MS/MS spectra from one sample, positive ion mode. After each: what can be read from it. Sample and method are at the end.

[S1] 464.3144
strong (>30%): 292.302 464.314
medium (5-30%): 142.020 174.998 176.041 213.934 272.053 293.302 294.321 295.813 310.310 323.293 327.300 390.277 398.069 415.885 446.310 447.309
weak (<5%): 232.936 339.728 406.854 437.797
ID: Composition C23H47NO6P+; not identified further. It comes off at 490 s.

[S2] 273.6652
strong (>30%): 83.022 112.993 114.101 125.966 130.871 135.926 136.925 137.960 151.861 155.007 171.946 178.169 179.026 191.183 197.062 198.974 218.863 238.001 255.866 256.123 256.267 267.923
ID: Reads as inorganic or metal-containing ion. A better scan would help confirm this. It comes off at 496 s.

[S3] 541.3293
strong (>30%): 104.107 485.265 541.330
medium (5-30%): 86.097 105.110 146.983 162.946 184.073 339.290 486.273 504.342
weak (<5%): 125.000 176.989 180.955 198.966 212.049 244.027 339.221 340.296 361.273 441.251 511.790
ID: Small ions: 104.107 C5H14NO+, 86.097 C5H12N+. It comes off at 481 s.

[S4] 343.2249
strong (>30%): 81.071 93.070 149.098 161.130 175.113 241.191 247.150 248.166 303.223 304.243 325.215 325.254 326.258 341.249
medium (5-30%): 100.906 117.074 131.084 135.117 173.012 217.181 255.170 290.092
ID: Tentatively the lipid FA 20:4;O (C20H32O3, [M+Na]+). Much of the strong signal is not assigned to this ion. It comes off at 498 s.

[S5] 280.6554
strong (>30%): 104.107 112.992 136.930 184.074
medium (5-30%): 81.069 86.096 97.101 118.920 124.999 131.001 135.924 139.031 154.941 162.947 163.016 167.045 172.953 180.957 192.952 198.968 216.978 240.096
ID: Reads as inorganic or metal-containing ion. It comes off at 480 s.

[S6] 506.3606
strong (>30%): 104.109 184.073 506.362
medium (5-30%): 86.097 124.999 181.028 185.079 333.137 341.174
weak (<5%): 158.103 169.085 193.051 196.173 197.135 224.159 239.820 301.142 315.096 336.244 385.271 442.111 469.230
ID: Composition C26H53NO6P+; not identified further. Class: Glycerophospholipids. It comes off at 499 s.
Annotated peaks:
- 86.097 C5H12N+
- 124.999 C2H6O4P+
- 184.073 C5H15NO4P+
- 385.271 C18H42O6P+
- 506.362 precursor

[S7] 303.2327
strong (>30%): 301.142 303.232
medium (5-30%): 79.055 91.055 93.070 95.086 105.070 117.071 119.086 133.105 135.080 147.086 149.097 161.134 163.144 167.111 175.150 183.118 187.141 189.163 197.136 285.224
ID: Small ions: 149.097 C10H13O+, 135.080 C9H11O+, 119.086 C9H11+, 105.070 C8H9+, 95.086 C7H11+, 93.070 C7H9+, 91.055 C7H7+. It comes off at 500 s.

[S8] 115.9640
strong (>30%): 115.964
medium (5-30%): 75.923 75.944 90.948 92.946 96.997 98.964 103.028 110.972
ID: Reads as inorganic or metal-containing ion. It comes off at 487 s.

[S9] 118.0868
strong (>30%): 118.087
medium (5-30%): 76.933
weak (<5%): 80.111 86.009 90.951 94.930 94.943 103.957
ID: Tentative composition C5H12NO2+. It comes off at 489 s.

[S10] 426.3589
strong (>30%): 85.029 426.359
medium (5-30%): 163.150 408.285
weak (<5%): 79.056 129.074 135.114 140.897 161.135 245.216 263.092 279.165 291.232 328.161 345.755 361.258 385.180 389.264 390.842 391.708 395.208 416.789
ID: Tentative composition C25H48NO4+. It comes off at 499 s.
Annotated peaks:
- 85.029 C4H5O2+
- 426.359 precursor

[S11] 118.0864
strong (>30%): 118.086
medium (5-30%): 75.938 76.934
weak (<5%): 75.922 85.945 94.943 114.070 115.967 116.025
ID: Tentative composition C5H12NO2+. A better scan would help confirm this. It comes off at 492 s.

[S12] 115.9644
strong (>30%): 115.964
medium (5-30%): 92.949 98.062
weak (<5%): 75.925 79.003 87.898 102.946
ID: Reads as inorganic or metal-containing ion. A better scan would help confirm this. It comes off at 499 s.

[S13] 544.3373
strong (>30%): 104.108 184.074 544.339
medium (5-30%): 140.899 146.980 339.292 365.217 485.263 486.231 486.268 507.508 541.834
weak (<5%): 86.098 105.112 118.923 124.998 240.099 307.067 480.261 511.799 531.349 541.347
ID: Tentative composition C26H52NNaO7P+. Class: Glycerophospholipids. It comes off at 488 s.
Annotated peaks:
- 104.108 C5H14NO+
- 485.263 C23H43NaO7P+ loss of C3H9N
- 544.339 precursor

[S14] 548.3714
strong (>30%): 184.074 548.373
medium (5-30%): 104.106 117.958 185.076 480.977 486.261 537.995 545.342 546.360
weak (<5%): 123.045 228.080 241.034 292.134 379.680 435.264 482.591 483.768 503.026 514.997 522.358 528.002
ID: Probably LPC 20:2, C28H54NO7P, as [M+H]+. It comes off at 489 s.
Annotated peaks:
- 184.074 C5H15NO4P+
- 522.358 C26H53NO7P+ loss of C2H2
- 548.373 precursor

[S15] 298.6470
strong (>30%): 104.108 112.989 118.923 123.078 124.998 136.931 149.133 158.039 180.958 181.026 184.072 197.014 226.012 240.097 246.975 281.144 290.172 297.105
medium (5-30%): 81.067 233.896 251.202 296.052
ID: Not annotated. It comes off at 482 s.

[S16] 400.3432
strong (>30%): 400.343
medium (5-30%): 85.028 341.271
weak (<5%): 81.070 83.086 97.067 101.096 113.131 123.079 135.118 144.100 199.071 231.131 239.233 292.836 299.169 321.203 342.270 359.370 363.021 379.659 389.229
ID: Composition C23H46NO4+; not identified further. Class: Fatty Acyls. A better scan would help confirm this. It comes off at 489 s.
Annotated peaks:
- 81.070 C6H9+
- 85.028 C4H5O2+
- 400.343 precursor

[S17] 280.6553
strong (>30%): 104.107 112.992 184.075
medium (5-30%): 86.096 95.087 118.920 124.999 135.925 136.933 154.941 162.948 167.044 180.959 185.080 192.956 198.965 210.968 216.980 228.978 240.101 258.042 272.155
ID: Reads as inorganic or metal-containing ion. A better scan would help confirm this. It comes off at 482 s.

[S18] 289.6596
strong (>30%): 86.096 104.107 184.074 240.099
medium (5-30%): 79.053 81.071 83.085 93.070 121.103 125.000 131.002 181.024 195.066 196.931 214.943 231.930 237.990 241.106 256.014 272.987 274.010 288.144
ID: Small ions: 86.096 C5H12N+, 83.085 C6H11+, 81.071 C6H9+. It comes off at 482 s.

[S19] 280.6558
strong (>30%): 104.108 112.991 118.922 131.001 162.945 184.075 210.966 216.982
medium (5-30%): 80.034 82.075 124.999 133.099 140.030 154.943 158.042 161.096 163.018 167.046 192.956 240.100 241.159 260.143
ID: Reads as inorganic or metal-containing ion. A better scan would help confirm this. It comes off at 484 s.

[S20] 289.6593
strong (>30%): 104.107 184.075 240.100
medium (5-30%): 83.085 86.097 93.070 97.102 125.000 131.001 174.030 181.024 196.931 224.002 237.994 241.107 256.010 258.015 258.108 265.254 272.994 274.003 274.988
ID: Small ions: 86.097 C5H12N+, 83.085 C6H11+. It comes off at 481 s.

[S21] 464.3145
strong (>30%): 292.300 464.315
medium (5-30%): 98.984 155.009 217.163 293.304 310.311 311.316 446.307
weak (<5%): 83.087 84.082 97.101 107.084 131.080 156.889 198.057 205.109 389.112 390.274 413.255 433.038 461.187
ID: Probably LPE O-18:2, C23H46NO6P, as [M+H]+. It comes off at 492 s.
Annotated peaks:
- 97.101 C7H13+
- 98.984 H4O4P+
- 292.300 C20H38N+
- 310.311 C20H40NO+
- 464.315 precursor

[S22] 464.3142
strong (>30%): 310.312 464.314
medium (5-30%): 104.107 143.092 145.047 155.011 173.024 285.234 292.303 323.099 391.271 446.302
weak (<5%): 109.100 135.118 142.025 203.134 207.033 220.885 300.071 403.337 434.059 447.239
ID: C23H47NO6P+; most likely C23H46NO6P as [M+H]+. No structure assigned. It comes off at 493 s.

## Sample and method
Sample origin: Homo sapiens
MS platform: maXis 4G
Preparation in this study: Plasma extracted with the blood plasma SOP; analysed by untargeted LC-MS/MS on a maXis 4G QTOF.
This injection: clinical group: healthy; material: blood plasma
Title: Nobel twin study blood plasma
MassIVE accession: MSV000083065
